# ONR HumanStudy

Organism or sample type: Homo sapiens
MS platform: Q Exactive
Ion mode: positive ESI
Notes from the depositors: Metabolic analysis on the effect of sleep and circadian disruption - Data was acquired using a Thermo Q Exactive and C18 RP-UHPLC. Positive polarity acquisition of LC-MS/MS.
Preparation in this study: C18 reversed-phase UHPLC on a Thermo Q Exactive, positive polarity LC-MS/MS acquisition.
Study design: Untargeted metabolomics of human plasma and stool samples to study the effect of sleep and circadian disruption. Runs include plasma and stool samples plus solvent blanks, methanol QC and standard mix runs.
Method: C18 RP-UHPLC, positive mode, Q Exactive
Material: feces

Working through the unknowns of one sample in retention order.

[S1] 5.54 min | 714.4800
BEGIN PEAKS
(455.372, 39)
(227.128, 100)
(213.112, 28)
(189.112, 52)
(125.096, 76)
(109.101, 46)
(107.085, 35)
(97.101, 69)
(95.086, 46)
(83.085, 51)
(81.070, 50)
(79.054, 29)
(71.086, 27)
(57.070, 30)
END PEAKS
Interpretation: Fragments with one fitting formula: 109.101 C8H13+, 107.085 C8H11+, 97.101 C7H13+, 95.086 C7H11+, 83.085 C6H11+, 81.070 C6H9+, 79.054 C6H7+, 71.086 C5H11+, 57.070 C4H9+. Candidate ion formulas, none certain: C38H68NO11+, score 0.17.

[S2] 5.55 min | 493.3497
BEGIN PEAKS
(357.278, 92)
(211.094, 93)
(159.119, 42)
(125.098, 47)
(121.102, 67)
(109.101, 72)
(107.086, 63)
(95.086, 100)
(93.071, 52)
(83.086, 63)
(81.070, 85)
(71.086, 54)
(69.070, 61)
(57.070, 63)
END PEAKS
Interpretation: Fragments with one fitting formula: 121.102 C9H13+, 109.101 C8H13+, 107.086 C8H11+, 95.086 C7H11+, 83.086 C6H11+, 81.070 C6H9+, 71.086 C5H11+, 69.070 C5H9+, 57.070 C4H9+.

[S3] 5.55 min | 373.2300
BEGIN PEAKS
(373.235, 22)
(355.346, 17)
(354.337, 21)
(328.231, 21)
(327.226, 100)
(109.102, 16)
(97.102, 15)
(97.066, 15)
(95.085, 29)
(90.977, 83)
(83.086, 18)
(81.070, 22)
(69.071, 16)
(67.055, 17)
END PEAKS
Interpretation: Mass differences fit CH2O2 to 327.226. Fragments with one fitting formula: 97.102 C7H13+, 95.085 C7H11+, 83.086 C6H11+, 81.070 C6H9+, 69.071 C5H9+, 67.055 C5H7+.

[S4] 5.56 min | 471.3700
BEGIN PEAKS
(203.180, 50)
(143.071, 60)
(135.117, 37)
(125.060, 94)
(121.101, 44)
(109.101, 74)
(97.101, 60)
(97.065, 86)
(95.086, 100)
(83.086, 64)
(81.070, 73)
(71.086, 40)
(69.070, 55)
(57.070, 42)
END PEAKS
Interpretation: Fragments with one fitting formula: 143.071 C7H11O3+, 135.117 C10H15+, 121.101 C9H13+, 109.101 C8H13+, 97.101 C7H13+, 95.086 C7H11+, 83.086 C6H11+, 81.070 C6H9+, 71.086 C5H11+, 69.070 C5H9+, 57.070 C4H9+. Candidate ion formulas, none certain: C27H51O6+, score 0.24.

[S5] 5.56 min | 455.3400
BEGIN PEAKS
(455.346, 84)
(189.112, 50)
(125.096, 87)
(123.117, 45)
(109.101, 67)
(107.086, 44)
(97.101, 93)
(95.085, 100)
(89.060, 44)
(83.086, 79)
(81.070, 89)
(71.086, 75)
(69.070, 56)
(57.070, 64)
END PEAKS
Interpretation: Fragments with one fitting formula: 123.117 C9H15+, 109.101 C8H13+, 107.086 C8H11+, 97.101 C7H13+, 95.085 C7H11+, 89.060 C4H9O2+, 83.086 C6H11+, 81.070 C6H9+, 71.086 C5H11+, 69.070 C5H9+, 57.070 C4H9+. Often a marker: 89.060 (polyethylene glycol unit); isomers are possible.

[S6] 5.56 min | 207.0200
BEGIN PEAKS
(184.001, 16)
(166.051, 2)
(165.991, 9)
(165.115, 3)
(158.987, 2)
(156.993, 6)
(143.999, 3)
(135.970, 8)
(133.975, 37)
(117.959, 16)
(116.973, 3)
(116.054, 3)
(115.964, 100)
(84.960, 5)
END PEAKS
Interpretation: Reads as inorganic or metal-containing ion. This scan alone may not settle the call.

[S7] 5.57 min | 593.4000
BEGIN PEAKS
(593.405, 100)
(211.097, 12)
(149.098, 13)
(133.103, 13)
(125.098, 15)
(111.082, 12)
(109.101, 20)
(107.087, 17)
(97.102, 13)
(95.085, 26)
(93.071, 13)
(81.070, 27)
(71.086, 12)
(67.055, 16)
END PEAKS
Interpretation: Fragments with one fitting formula: 109.101 C8H13+, 97.102 C7H13+, 95.085 C7H11+, 93.071 C7H9+, 81.070 C6H9+, 71.086 C5H11+, 67.055 C5H7+.

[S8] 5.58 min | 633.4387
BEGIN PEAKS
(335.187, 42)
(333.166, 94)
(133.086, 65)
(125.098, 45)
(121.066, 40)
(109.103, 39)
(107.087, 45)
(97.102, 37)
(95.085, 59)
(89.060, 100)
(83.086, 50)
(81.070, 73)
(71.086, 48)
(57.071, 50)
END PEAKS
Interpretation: Fragments with one fitting formula: 97.102 C7H13+, 95.085 C7H11+, 89.060 C4H9O2+, 83.086 C6H11+, 81.070 C6H9+, 71.086 C5H11+, 57.071 C4H9+. Often a marker: 89.060 (polyethylene glycol unit); isomers are possible.
